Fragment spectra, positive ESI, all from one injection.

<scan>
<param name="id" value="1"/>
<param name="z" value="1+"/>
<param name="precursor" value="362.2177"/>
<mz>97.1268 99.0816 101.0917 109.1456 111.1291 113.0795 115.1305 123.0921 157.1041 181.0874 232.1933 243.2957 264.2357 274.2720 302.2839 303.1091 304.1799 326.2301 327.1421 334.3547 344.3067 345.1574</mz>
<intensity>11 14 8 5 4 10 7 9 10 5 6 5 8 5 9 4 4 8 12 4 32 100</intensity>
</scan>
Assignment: Ion formula C17H32NO7+; adduct and structure open. A better scan would help confirm this. It comes off at 8.2 min.

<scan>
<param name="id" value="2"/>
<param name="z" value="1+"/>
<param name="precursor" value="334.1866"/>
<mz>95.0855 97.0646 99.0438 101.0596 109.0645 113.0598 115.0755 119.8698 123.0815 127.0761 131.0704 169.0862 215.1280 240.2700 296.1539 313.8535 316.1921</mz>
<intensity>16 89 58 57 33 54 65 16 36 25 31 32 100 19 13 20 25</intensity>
<ion>"C7H11+" "C6H9O+" "C5H7O2+" "C5H9O2+" "C7H9O+" "C6H9O2+" "C6H11O2+" "" "C8H11O+" "C7H11O2+" "C6H11O3+" "C9H13O3+" "C11H19O4+" "" "" "" ""</ion>
</scan>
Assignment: Likely formula C15H24O7 ([M+NH4]+, ion C15H28NO7+). A better scan would help confirm this. Estimated probability 0.73. It comes off at 8.9 min.

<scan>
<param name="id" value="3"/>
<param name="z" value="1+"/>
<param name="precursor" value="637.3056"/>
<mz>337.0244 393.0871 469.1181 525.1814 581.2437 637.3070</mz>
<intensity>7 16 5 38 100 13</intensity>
<ion>"C11H15O8P2+" "C15H23O8P2+" "C21H27O8P2+" "C25H35O8P2+" "C29H43O8P2+ (loss of C4H8)" "precursor"</ion>
</scan>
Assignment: Best ion formula, uncertain: C33H51O8P2+. This ion alone may not settle the call. Estimated probability 0.67. It comes off at 8.1 min.

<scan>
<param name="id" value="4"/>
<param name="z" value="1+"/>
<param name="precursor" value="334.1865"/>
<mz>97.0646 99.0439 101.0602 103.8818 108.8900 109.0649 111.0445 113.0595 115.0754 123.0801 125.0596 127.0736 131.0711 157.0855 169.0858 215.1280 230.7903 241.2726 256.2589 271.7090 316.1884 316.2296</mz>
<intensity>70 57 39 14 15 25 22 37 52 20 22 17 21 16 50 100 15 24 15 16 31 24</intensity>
<ion>"C6H9O+" "C5H7O2+" "C5H9O2+" "" "" "C7H9O+" "C6H7O2+" "C6H9O2+" "C6H11O2+" "C8H11O+" "C7H9O2+" "" "C6H11O3+" "C8H13O3+" "C9H13O3+" "C11H19O4+" "" "" "" "" "" ""</ion>
</scan>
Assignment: Best ion formula, uncertain: C15H28NO7+. This spectrum alone may not be enough to confirm it. Estimated probability 0.80. It comes off at 8.5 min.

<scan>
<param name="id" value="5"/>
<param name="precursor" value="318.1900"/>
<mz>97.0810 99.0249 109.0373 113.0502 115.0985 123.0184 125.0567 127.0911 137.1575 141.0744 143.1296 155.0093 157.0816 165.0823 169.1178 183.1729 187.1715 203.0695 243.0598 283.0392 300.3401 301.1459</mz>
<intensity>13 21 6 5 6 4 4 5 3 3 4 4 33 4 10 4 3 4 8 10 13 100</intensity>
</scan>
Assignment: Ion formula C15H28NO6+; adduct and structure open. A better scan would help confirm this. Some main peaks are unassigned, so the spectrum may be mixed. It comes off at 8.4 min.

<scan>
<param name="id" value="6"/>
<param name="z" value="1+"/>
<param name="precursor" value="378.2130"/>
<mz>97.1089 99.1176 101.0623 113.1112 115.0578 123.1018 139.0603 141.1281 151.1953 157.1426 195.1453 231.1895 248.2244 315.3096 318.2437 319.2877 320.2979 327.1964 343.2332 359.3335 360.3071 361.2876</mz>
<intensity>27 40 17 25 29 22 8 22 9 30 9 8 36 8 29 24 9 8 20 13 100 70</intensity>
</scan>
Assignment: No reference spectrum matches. No confident formula. Small ions: 141.1281 C9H17O+, 99.1176 C7H15+. It comes off at 8.7 min.

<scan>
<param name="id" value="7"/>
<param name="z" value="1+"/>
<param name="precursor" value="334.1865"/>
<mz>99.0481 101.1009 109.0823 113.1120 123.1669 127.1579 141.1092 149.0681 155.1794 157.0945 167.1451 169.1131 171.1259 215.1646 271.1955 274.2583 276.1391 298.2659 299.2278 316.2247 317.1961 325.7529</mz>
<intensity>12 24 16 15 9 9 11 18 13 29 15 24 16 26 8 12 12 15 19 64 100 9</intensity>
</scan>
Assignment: Ion formula C15H28NO7+; adduct and structure open. A better scan would help confirm this. It comes off at 8.7 min.

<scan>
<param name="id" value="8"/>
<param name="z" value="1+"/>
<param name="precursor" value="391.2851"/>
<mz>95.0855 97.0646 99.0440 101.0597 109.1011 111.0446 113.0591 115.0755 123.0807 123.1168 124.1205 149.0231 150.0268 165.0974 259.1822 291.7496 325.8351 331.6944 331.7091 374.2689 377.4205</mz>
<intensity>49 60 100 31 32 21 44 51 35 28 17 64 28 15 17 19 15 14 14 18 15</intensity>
<ion>"C7H11+" "C6H9O+" "C5H7O2+" "C5H9O2+" "C8H13+" "C6H7O2+" "C6H9O2+" "C6H11O2+" "C8H11O+" "C9H15+" "" "C8H5O3+" "" "" "" "" "" "" "" "" ""</ion>
</scan>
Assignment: Likely formula C24H38O4 ([M+H]+, ion C24H39O4+). Estimated probability 0.77. It comes off at 8.6 min.

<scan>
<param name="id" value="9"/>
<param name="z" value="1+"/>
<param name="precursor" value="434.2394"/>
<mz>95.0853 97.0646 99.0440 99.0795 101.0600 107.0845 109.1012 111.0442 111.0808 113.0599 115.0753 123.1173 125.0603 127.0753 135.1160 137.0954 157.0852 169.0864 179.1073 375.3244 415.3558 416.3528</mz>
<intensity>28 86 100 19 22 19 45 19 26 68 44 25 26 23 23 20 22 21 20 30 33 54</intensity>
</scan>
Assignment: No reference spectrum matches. No confident formula. Small ions: 125.0603 C7H9O2+, 123.1173 C9H15+, 113.0599 C6H9O2+, 111.0808 C7H11O+, 109.1012 C8H13+, 101.0600 C5H9O2+, 95.0853 C7H11+. It comes off at 8.5 min.

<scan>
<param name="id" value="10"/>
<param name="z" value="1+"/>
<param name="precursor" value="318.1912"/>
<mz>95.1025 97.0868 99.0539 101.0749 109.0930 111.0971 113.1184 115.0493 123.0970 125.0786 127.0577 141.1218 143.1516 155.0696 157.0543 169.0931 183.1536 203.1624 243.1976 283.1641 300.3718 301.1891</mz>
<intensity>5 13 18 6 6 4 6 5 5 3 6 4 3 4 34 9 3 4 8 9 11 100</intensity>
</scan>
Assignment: Ion formula C15H28NO6+; adduct and structure open. A better scan would help confirm this. Estimated probability 0.97. It comes off at 8.6 min.

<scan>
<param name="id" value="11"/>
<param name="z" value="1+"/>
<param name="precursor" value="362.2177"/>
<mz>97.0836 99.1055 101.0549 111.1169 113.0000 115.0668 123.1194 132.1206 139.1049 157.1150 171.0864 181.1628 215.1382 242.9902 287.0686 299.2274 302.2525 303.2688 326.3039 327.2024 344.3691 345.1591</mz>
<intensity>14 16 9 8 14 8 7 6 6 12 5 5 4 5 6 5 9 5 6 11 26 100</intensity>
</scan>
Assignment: Ion formula C17H32NO7+; adduct and structure open. A better scan would help confirm this. It comes off at 8.7 min.

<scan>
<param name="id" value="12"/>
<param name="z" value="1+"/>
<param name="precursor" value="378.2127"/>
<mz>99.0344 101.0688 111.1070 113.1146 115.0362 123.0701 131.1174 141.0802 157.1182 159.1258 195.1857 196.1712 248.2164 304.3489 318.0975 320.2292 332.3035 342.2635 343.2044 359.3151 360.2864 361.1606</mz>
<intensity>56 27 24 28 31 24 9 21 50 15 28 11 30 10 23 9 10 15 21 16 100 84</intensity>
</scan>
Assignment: Best ion formula, uncertain: C17H32NO8+. A better scan would help confirm this. It comes off at 8.2 min.

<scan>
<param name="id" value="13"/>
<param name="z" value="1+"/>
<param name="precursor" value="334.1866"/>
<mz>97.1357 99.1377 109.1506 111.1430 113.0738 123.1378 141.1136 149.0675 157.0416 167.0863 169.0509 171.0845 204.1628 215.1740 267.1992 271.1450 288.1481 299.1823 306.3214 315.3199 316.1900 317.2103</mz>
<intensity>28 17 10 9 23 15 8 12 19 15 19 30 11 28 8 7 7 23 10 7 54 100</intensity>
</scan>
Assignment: Best ion formula, uncertain: C15H28NO7+. A better scan would help confirm this. It comes off at 8.9 min.

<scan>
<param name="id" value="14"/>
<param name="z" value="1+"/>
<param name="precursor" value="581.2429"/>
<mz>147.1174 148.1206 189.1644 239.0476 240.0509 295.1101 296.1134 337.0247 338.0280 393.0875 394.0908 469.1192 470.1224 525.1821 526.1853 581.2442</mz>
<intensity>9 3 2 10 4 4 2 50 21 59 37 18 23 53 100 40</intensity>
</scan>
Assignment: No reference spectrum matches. No confident formula. Precursor loses C4H8 to 525.1821. Small ions: 147.1174 C11H15+. It comes off at 8.0 min.

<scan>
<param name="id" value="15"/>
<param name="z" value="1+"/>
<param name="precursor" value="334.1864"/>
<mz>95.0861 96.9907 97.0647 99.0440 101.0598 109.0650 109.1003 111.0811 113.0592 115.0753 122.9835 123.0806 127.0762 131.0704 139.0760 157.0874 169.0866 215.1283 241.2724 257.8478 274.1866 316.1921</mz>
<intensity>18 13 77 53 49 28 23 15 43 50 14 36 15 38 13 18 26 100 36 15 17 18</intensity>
<ion>"C7H11+" "" "C6H9O+" "C5H7O2+" "C5H9O2+" "C7H9O+" "C8H13+" "C7H11O+" "C6H9O2+" "C6H11O2+" "" "C8H11O+" "C7H11O2+" "C6H11O3+" "C8H11O2+" "" "C9H13O3+" "C11H19O4+" "" "" "" ""</ion>
</scan>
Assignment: Best ion formula, uncertain: C15H28NO7+. This spectrum alone may not be enough to confirm it. Estimated probability 0.81. It comes off at 8.3 min.

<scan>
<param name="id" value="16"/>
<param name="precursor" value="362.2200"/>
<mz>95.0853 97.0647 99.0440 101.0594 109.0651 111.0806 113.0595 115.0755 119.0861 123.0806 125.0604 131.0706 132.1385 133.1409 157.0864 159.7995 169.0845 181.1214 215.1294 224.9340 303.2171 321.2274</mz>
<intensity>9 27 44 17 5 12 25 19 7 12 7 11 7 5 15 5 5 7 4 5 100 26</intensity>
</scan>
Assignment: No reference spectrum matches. No confident formula. Small ions: 157.0864 C8H13O3+, 132.1385 C7H18NO+, 131.0706 C6H11O3+, 125.0604 C7H9O2+, 123.0806 C8H11O+, 119.0861 C9H11+, 111.0806 C7H11O+, 95.0853 C7H11+. It comes off at 8.5 min.

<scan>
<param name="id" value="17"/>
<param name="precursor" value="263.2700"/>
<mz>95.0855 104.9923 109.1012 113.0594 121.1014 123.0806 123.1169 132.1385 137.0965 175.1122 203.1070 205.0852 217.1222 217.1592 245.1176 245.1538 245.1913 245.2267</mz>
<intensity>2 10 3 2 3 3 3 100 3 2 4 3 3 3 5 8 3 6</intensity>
<ion>"" "" "" "" "" "" "" "C7H18NO+" "" "" "" "" "" "" "" "" "" ""</ion>
</scan>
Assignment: Best ion formula, uncertain: C14H35N2O2+. Estimated probability 0.74. It comes off at 8.4 min.

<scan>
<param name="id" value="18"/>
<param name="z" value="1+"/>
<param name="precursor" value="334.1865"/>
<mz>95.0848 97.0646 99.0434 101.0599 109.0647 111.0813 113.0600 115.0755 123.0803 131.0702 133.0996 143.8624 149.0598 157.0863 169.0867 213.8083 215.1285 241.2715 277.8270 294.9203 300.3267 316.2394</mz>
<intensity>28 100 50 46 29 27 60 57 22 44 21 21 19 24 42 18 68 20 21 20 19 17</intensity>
<ion>"C7H11+" "C6H9O+" "C5H7O2+" "C5H9O2+" "C7H9O+" "C7H11O+" "C6H9O2+" "C6H11O2+" "C8H11O+" "C6H11O3+" "" "" "C9H9O2+" "C8H13O3+" "C9H13O3+" "" "C11H19O4+" "" "" "" "" ""</ion>
</scan>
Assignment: Likely formula C15H24O7 ([M+NH4]+, ion C15H28NO7+). A better scan would help confirm this. Estimated probability 0.75. It comes off at 8.7 min.

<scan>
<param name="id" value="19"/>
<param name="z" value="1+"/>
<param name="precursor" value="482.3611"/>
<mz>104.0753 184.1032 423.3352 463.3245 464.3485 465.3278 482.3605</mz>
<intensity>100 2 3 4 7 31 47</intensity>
<ion>"" "" "" "" "C24H51NO5P+ (loss of H2O)" "" "precursor"</ion>
</scan>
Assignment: Ion formula C24H53NO6P+; adduct and structure open. A better scan would help confirm this. Estimated probability 0.97. It comes off at 8.3 min.

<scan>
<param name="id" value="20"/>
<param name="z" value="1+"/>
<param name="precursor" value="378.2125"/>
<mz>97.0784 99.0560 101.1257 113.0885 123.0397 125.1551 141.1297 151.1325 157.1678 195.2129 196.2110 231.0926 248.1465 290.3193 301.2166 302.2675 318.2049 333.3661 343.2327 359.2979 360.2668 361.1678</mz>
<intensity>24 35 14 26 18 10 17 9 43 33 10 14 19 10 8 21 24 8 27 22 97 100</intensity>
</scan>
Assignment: Best ion formula, uncertain: C17H32NO8+. A better scan would help confirm this. It comes off at 8.1 min.

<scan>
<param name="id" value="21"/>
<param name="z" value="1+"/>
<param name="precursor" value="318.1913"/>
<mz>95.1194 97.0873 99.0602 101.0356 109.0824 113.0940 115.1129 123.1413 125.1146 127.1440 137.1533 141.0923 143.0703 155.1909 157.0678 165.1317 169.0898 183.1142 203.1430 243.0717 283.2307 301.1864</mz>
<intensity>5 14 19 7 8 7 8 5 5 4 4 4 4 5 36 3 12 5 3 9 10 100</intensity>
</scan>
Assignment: Ion formula C15H28NO6+; adduct and structure open. A better scan would help confirm this. It comes off at 8.8 min.

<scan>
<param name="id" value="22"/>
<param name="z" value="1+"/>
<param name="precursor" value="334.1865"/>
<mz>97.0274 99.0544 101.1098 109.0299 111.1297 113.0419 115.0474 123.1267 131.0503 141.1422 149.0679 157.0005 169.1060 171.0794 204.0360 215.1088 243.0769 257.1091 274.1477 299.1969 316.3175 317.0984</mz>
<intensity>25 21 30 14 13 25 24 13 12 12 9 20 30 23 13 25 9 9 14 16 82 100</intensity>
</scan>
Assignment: Best ion formula, uncertain: C15H28NO7+. A better scan would help confirm this. It comes off at 8.5 min.

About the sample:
Sample origin: Homo sapiens
Acquired on: LTQ Velos ETD
Sample: material: blood plasma; method: LC-MS/MS lipidomics, positive mode
Title: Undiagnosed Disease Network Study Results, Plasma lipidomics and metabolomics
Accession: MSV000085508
